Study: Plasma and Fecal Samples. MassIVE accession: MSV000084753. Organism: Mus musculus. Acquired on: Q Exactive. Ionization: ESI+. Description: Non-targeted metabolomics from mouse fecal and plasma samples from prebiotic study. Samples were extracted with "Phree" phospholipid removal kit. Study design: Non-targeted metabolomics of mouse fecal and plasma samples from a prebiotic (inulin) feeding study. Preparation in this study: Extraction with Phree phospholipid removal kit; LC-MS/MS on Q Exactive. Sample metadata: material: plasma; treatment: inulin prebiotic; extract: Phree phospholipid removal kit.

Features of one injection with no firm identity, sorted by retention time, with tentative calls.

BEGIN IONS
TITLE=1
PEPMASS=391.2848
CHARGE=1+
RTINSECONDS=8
95.0861 3
107.0859 3
119.0859 3
133.1013 4
145.1013 9 C11H13+
147.1171 4 C11H15+
149.0235 100 C8H5O3+
149.1328 3
159.1170 8 C12H15+
161.1323 4 C12H17+
167.0341 10 C8H7O4+
173.1326 3
199.1481 4 C15H19+ (C9H20O4 lost)
201.1644 3
213.1642 3
215.1795 4
309.2575 20 C23H33+ (CH6O4 lost)
319.2423 5 C24H31+ (H8O4 lost)
327.2666 3
337.2530 10 C24H33O+ (3 H2O lost)
355.2631 30 C24H35O2+ (2 H2O lost)
373.2741 13 C24H37O3+ (H2O lost)
END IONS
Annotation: Likely 12-Ketolithocholic acid, CC(CCC(=O)O)C1CCC2C3CCC4CC(O)CCC4(C)C3CC(=O)C12C or a close isomer (C24H38O4, [M+H]+).
Structure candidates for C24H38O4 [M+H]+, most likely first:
12-Ketolithocholic acid, CC(CCC(=O)O)C1CCC2C3CCC4CC(O)CCC4(C)C3CC(=O)C12C (0.20)
3beta-Hydroxy-11-oxo-5beta-cholan-24-oic Acid, CC(CCC(=O)O)C1CCC2C3CCC4CC(O)CCC4(C)C3C(=O)CC12C (0.12)
3alpha,7beta-Dihydroxy-5beta-chol-22-en-24-oic Acid, CC(C=CC(=O)O)C1CCC2C3C(O)CC4CC(O)CCC4(C)C3CCC12C (0.06)
7beta-Hydroxy-12-oxo-5beta-cholan-24-oic Acid, CC(CCC(=O)O)C1CCC2C3C(O)CC4CCCCC4(C)C3CC(=O)C12C (0.05)
none of these (0.57)

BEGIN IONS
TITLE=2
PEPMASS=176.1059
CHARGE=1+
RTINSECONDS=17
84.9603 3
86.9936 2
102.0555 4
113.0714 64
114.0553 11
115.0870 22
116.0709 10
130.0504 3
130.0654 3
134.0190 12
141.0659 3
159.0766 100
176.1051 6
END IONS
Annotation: Unknown.

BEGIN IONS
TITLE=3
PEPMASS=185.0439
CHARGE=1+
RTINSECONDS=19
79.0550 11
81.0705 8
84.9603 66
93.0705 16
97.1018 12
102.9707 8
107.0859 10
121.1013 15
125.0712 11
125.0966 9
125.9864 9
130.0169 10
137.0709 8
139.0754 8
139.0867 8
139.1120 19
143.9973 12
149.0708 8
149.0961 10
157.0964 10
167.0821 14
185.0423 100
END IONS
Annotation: Small ions: 81.0705 C6H9+, 79.0550 C6H7+.

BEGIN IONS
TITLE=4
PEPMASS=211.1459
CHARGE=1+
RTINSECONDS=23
81.0341 3 C5H5O+ (C6H14N2O lost)
84.9603 3
86.0971 28 C5H12N+ (C6H7NO2 lost)
98.0607 9 C5H8NO+ (C6H11NO lost)
100.9914 3
114.0919 4 C6H12NO+ (C5H7NO lost)
128.9862 3
133.1013 4 C10H13+ (CH6N2O2 lost)
138.1279 7 C9H16N+ (C2H3NO2 lost)
146.9966 4
147.1167 6
151.0868 6 C8H11N2O+ (C3H8O lost)
151.1118 3 C10H15O+ (CH4N2O lost)
155.1541 4 C9H19N2+ (C2O2 lost)
165.0074 11
166.0840 8
174.9912 6
175.1117 4
183.0173 4
183.1494 16 C10H19N2O+ (CO lost)
193.0020 6
211.1444 100 C11H19N2O2+ precursor
END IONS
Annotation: Ion C11H19N2O2+, likely [M+H]+ of C11H18N2O2; structure open.

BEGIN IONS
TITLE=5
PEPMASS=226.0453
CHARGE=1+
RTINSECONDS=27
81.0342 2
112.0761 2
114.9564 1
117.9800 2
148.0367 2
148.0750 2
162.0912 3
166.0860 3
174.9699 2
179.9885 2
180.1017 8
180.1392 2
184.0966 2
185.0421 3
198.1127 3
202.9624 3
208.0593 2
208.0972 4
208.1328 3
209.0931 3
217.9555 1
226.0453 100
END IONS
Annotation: No annotation.

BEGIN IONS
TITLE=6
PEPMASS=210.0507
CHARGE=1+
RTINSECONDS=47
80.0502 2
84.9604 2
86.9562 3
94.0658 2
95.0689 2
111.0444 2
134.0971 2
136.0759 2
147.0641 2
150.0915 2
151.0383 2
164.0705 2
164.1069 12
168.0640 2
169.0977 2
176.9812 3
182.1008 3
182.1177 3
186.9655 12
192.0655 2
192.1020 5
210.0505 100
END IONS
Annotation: Small ions: 111.0444 C6H7O2+, 80.0502 C5H6N+.

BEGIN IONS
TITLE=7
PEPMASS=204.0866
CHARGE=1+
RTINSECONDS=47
81.0341 8 C5H5O+ (C3H9NO4 lost)
84.0450 61 C4H6NO+ (C4H8O4 lost)
85.0292 17 C4H5O2+ (C4H9NO3 lost)
96.0450 17 C5H6NO+ (C3H8O4 lost)
97.0290 10 C5H5O2+ (C3H9NO3 lost)
98.0604 16 C5H8NO+ (C3H6O4 lost)
99.0444 13 C5H7O2+ (C3H7NO3 lost)
105.0702 9
109.0287 8 C6H5O2+ (C2H9NO3 lost)
114.0555 8 C5H8NO2+ (C3H6O3 lost)
117.0550 8 C5H9O3+ (C3H5NO2 lost)
126.0552 100 C6H8NO2+ (C2H6O3 lost)
127.0392 14 C6H7O3+ (C2H7NO2 lost)
138.0550 44 C7H8NO2+ (CH6O3 lost)
144.0656 35 C6H10NO3+ (C2H4O2 lost)
145.0498 15 C6H9O4+ (C2H5NO lost)
158.1179 10
162.0765 21 C6H12NO4+ (C2H2O lost)
163.0027 9
168.0657 10 C8H10NO3+ (2 H2O lost)
186.0761 17 C8H12NO4+ (H2O lost)
204.0865 51 C8H14NO5+ precursor
END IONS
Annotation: Tentatively N-acetylglucosamine, CC(=O)NC1C(O)OC(CO)C(O)C1O or a related isomer (C8H15NO6, [M+H-H2O]+). This scan alone may not settle the call.

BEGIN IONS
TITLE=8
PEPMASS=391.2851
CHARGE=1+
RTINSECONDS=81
95.0863 5 C7H11+
109.1016 4
131.0857 4
133.1015 3
135.0036 3
135.1171 4
145.1012 8 C11H13+
147.1170 4 C11H15+
149.0236 100 C8H5O3+
159.1170 11 C12H15+
161.1330 5 C12H17+
167.0340 13 C8H7O4+
173.1328 3
199.1483 5 C15H19+ (C9H20O4 lost)
201.1640 3
213.1632 4
309.2578 13 C23H33+ (CH6O4 lost)
319.2416 5 C24H31+ (H8O4 lost)
337.2532 12 C24H33O+ (3 H2O lost)
355.2633 43 C24H35O2+ (2 H2O lost)
373.2735 13 C24H37O3+ (H2O lost)
391.2851 4 C24H39O4+ precursor
END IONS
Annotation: Likely 12-Ketolithocholic acid, CC(CCC(=O)O)C1CCC2C3CCC4CC(O)CCC4(C)C3CC(=O)C12C or a close isomer (C24H38O4, [M+H]+).
Structure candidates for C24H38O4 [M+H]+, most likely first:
12-Ketolithocholic acid, CC(CCC(=O)O)C1CCC2C3CCC4CC(O)CCC4(C)C3CC(=O)C12C (0.20)
3beta-Hydroxy-11-oxo-5beta-cholan-24-oic Acid, CC(CCC(=O)O)C1CCC2C3CCC4CC(O)CCC4(C)C3C(=O)CC12C (0.12)
3alpha,7beta-Dihydroxy-5beta-chol-22-en-24-oic Acid, CC(C=CC(=O)O)C1CCC2C3C(O)CC4CC(O)CCC4(C)C3CCC12C (0.06)
7beta-Hydroxy-12-oxo-5beta-cholan-24-oic Acid, CC(CCC(=O)O)C1CCC2C3C(O)CC4CCCCC4(C)C3CC(=O)C12C (0.05)
none of these (0.57)

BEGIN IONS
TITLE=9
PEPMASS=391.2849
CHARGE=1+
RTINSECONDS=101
81.0704 3
95.0860 3
105.0705 3
121.1015 4
133.1012 4 C10H13+
135.1175 4
145.1016 9 C11H13+
147.1165 4
149.0235 100 C8H5O3+
149.1333 4
159.1172 10 C12H15+
161.1327 5 C12H17+
167.0341 9 C8H7O4+
199.1479 4
201.1642 4 C15H21+ (C9H18O4 lost)
213.1640 3
309.2583 14 C23H33+ (CH6O4 lost)
319.2412 3
337.2517 11
355.2247 3
355.2635 35 C24H35O2+ (2 H2O lost)
373.2738 20 C24H37O3+ (H2O lost)
END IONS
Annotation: Likely 12-Ketolithocholic acid, CC(CCC(=O)O)C1CCC2C3CCC4CC(O)CCC4(C)C3CC(=O)C12C or a close isomer (C24H38O4, [M+H]+).
Structure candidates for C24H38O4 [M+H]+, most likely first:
12-Ketolithocholic acid, CC(CCC(=O)O)C1CCC2C3CCC4CC(O)CCC4(C)C3CC(=O)C12C (0.20)
3beta-Hydroxy-11-oxo-5beta-cholan-24-oic Acid, CC(CCC(=O)O)C1CCC2C3CCC4CC(O)CCC4(C)C3C(=O)CC12C (0.12)
3alpha,7beta-Dihydroxy-5beta-chol-22-en-24-oic Acid, CC(C=CC(=O)O)C1CCC2C3C(O)CC4CC(O)CCC4(C)C3CCC12C (0.06)
7beta-Hydroxy-12-oxo-5beta-cholan-24-oic Acid, CC(CCC(=O)O)C1CCC2C3C(O)CC4CCCCC4(C)C3CC(=O)C12C (0.05)
none of these (0.57)

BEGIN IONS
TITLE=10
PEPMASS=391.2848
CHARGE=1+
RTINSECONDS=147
81.0704 4 C6H9+
95.0863 4
105.0704 4 C8H9+
107.0860 3
121.1015 3
133.1012 3
145.1014 9 C11H13+
147.1173 4 C11H15+
149.0236 100 C8H5O3+
149.1327 3
159.1175 7 C12H15+
161.1316 4
167.0343 10 C8H7O4+
173.1323 4 C13H17+
199.1483 3
213.1641 4
309.2571 16
319.2430 4
337.2518 10
355.2636 34 C24H35O2+ (2 H2O lost)
373.2737 12 C24H37O3+ (H2O lost)
391.2861 4 C24H39O4+ precursor
END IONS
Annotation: Likely 12-Ketolithocholic acid, CC(CCC(=O)O)C1CCC2C3CCC4CC(O)CCC4(C)C3CC(=O)C12C or a close isomer (C24H38O4, [M+H]+).
Structure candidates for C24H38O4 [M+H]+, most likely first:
12-Ketolithocholic acid, CC(CCC(=O)O)C1CCC2C3CCC4CC(O)CCC4(C)C3CC(=O)C12C (0.20)
3beta-Hydroxy-11-oxo-5beta-cholan-24-oic Acid, CC(CCC(=O)O)C1CCC2C3CCC4CC(O)CCC4(C)C3C(=O)CC12C (0.12)
3alpha,7beta-Dihydroxy-5beta-chol-22-en-24-oic Acid, CC(C=CC(=O)O)C1CCC2C3C(O)CC4CC(O)CCC4(C)C3CCC12C (0.06)
7beta-Hydroxy-12-oxo-5beta-cholan-24-oic Acid, CC(CCC(=O)O)C1CCC2C3C(O)CC4CCCCC4(C)C3CC(=O)C12C (0.05)
none of these (0.57)

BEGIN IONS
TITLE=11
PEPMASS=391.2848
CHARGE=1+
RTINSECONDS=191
81.0705 3
90.9769 2
95.0861 3
105.0703 2
131.0860 3
133.1017 3
145.1014 6 C11H13+
149.0236 100 C8H5O3+
149.1326 3
159.1167 8 C12H15+
161.1327 3
167.0343 7 C8H7O4+
173.1329 3
185.1343 3
199.1488 4
213.1647 2
215.1797 2
309.2593 10 C23H33+ (CH6O4 lost)
319.2431 3
337.2529 4 C24H33O+ (3 H2O lost)
355.2627 30 C24H35O2+ (2 H2O lost)
373.2744 16 C24H37O3+ (H2O lost)
END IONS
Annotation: Likely 12-Ketolithocholic acid, CC(CCC(=O)O)C1CCC2C3CCC4CC(O)CCC4(C)C3CC(=O)C12C or a close isomer (C24H38O4, [M+H]+). Likely class: Steroids and steroid derivatives.
Structure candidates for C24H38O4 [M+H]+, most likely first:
12-Ketolithocholic acid, CC(CCC(=O)O)C1CCC2C3CCC4CC(O)CCC4(C)C3CC(=O)C12C (0.20)
3beta-Hydroxy-11-oxo-5beta-cholan-24-oic Acid, CC(CCC(=O)O)C1CCC2C3CCC4CC(O)CCC4(C)C3C(=O)CC12C (0.12)
3alpha,7beta-Dihydroxy-5beta-chol-22-en-24-oic Acid, CC(C=CC(=O)O)C1CCC2C3C(O)CC4CC(O)CCC4(C)C3CCC12C (0.06)
7beta-Hydroxy-12-oxo-5beta-cholan-24-oic Acid, CC(CCC(=O)O)C1CCC2C3C(O)CC4CCCCC4(C)C3CC(=O)C12C (0.05)
none of these (0.57)

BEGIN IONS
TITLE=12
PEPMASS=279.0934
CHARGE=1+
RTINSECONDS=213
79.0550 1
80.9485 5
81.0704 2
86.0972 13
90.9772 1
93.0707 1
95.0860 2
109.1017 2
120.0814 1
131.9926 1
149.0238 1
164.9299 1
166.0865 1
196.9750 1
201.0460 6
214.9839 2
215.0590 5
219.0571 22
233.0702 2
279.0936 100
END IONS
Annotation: Precursor loses C6H6 to 201.0460. Small ions: 120.0814 C8H10N+, 86.0972 C5H12N+.

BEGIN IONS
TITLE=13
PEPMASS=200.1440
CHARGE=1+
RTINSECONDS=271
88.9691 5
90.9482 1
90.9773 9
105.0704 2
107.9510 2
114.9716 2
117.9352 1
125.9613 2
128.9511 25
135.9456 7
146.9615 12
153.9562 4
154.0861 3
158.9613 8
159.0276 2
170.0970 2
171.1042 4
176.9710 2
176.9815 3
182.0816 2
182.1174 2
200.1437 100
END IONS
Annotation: Likely inorganic or metal-containing ion.

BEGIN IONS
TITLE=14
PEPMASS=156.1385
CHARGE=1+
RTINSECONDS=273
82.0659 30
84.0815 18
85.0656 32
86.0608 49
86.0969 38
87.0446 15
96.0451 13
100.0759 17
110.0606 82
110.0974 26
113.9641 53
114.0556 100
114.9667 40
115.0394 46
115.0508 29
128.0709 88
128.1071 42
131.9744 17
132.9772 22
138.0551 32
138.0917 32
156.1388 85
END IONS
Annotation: Ion C9H18NO+, likely [M+H]+ of C9H17NO; structure open.

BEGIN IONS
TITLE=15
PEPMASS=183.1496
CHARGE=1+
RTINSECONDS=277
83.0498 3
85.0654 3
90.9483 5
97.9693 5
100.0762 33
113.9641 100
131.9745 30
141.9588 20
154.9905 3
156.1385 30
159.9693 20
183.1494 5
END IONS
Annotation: Composition C10H19N2O+; not identified further. This scan alone may not settle the call. Much of the strong signal is not assigned to this ion.

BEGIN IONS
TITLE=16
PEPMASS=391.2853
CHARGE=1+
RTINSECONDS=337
81.0707 2
90.9770 5
105.0703 4
119.0856 3
121.1017 2
123.1170 2
133.1016 3
142.9744 2
145.1013 8 C11H13+
149.0236 100 C8H5O3+
149.1325 3
159.1172 7 C12H15+
161.1328 4
167.0342 5 C8H7O4+
199.1485 2
213.1638 4
215.1796 3
309.2568 11
319.2415 3
337.2527 9 C24H33O+ (3 H2O lost)
355.2638 25 C24H35O2+ (2 H2O lost)
373.2730 9
END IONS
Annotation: Likely 12-Ketolithocholic acid, CC(CCC(=O)O)C1CCC2C3CCC4CC(O)CCC4(C)C3CC(=O)C12C or a close isomer (C24H38O4, [M+H]+). Likely class: Steroids and steroid derivatives.
Structure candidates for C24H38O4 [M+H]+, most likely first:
12-Ketolithocholic acid, CC(CCC(=O)O)C1CCC2C3CCC4CC(O)CCC4(C)C3CC(=O)C12C (0.20)
3beta-Hydroxy-11-oxo-5beta-cholan-24-oic Acid, CC(CCC(=O)O)C1CCC2C3CCC4CC(O)CCC4(C)C3C(=O)CC12C (0.12)
3alpha,7beta-Dihydroxy-5beta-chol-22-en-24-oic Acid, CC(C=CC(=O)O)C1CCC2C3C(O)CC4CC(O)CCC4(C)C3CCC12C (0.06)
7beta-Hydroxy-12-oxo-5beta-cholan-24-oic Acid, CC(CCC(=O)O)C1CCC2C3C(O)CC4CCCCC4(C)C3CC(=O)C12C (0.05)
none of these (0.57)

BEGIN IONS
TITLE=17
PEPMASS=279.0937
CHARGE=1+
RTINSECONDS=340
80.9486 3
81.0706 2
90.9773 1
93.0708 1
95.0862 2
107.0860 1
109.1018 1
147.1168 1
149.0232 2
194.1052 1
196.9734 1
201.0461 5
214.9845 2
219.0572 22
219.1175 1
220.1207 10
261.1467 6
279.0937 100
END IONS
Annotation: Tentative composition C18H16OP+.

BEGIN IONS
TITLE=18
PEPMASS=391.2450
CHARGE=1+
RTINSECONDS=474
81.0706 3
105.0709 2
133.1013 3
145.1019 7 C11H13+
147.1174 3
149.0236 94 C8H5O3+
149.1332 3
159.1172 5 C12H15+
161.1333 3
167.0345 7 C8H7O4+
199.1481 3
201.1646 3
215.1809 2
227.1795 2
309.2579 11
337.2527 6
355.2633 23
373.2747 10
391.2458 100 C21H36NaO5+ precursor
END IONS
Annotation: Ion C21H36NaO5+, likely [M+Na]+ of C21H36O5; structure open.

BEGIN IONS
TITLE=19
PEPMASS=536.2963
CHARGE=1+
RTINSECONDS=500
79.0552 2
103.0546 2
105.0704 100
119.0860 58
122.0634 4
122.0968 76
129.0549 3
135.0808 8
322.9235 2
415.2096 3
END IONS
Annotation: Small ions: 135.0808 C9H11O+, 122.0968 C8H12N+, 119.0860 C9H11+, 105.0704 C8H9+. Ranked ion formulas (unconfirmed): C27H42N3O8+ (score 0.10, explains 86%).

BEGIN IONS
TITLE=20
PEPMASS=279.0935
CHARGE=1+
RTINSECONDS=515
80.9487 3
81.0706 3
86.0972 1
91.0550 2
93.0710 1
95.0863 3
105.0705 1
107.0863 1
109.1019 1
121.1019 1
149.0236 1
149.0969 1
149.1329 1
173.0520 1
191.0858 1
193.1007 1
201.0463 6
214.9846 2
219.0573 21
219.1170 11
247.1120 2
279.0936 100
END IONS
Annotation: Tentative composition C18H16OP+.

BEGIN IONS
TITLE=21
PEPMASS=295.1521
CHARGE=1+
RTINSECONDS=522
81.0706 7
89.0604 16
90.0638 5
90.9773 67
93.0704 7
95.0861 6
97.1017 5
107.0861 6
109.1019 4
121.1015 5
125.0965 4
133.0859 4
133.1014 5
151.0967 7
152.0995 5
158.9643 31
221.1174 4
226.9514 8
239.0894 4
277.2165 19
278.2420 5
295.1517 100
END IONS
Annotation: Small ions: 133.1014 C10H13+, 133.0859 C6H13O3+, 125.0965 C8H13O+, 121.1015 C9H13+, 109.1019 C8H13+, 107.0861 C8H11+, 97.1017 C7H13+, 95.0861 C7H11+, 93.0704 C7H9+, 89.0604 C4H9O2+, 81.0706 C6H9+.

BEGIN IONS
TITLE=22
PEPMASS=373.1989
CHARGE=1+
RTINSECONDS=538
81.0706 11 C6H9+
90.9774 13
95.0862 9 C7H11+
105.0706 9 C8H9+
109.0652 11 C7H9O+
121.1016 10 C9H13+
133.1016 12 C10H13+
145.1015 16 C11H13+
147.1176 13 C11H15+
159.1169 21 C12H15+
161.1326 12 C12H17+
177.1278 8 C12H17O+ (C8H13NaO4 lost)
199.1480 8 C15H19+ (C5H11NaO5 lost)
213.1639 14 C16H21+ (C4H9NaO5 lost)
235.0939 22 C11H16NaO4+ (C9H14O lost)
241.1959 8 C18H25+ (C2H5NaO5 lost)
251.0996 14
255.1716 9 C16H24NaO+ (C4H6O4 lost)
337.2530 17
355.1904 36
355.2626 62
373.1973 100 C20H30NaO5+ precursor
END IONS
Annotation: Ion C20H30NaO5+, likely [M+Na]+ of C20H30O5; structure open.
